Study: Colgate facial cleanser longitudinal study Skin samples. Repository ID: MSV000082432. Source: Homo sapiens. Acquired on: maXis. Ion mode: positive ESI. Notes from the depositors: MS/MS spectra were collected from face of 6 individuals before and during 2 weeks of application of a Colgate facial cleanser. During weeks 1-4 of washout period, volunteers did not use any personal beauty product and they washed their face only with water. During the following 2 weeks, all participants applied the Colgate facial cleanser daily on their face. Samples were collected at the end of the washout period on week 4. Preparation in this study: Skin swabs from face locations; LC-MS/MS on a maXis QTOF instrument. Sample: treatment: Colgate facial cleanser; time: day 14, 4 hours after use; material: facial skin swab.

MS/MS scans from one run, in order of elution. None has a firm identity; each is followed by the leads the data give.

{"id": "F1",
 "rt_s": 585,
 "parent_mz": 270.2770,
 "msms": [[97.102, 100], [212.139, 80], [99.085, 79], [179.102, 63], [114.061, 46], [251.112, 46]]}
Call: Best ion formula, uncertain: C17H36NO+. A better scan would help confirm this.

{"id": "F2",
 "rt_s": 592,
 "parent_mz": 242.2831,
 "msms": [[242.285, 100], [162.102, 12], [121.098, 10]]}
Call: Composition C16H36N+; not identified further. A better scan would help confirm this.

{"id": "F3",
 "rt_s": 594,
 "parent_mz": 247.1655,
 "msms": [[124.086, 100, "C6H10N3+"], [247.164, 81, "C12H19N6+ (precursor)"], [165.112, 21], [93.069, 10, "C7H9+"], [244.268, 10], [189.113, 7, "C10H13N4+ loss of C2H6N2"], [206.140, 7, "C10H16N5+ loss of C2H3N"], [148.084, 6]]}
Call: Best ion formula, uncertain: C12H19N6+.

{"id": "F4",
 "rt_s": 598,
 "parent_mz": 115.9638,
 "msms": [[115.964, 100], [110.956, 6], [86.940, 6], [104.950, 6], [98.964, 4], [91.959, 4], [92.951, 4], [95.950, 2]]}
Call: Likely inorganic or metal-containing ion.

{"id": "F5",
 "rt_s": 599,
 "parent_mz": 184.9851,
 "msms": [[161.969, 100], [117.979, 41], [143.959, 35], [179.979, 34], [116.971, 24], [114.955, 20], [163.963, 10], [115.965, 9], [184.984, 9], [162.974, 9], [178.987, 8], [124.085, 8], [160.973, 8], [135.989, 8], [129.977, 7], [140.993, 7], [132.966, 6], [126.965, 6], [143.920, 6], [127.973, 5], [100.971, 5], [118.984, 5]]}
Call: Likely inorganic or metal-containing ion.

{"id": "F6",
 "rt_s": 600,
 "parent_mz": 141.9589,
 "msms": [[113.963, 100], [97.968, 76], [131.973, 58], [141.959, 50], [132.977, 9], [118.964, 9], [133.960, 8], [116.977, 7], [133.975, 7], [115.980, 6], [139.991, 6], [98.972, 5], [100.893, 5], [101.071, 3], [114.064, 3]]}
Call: Likely inorganic or metal-containing ion.
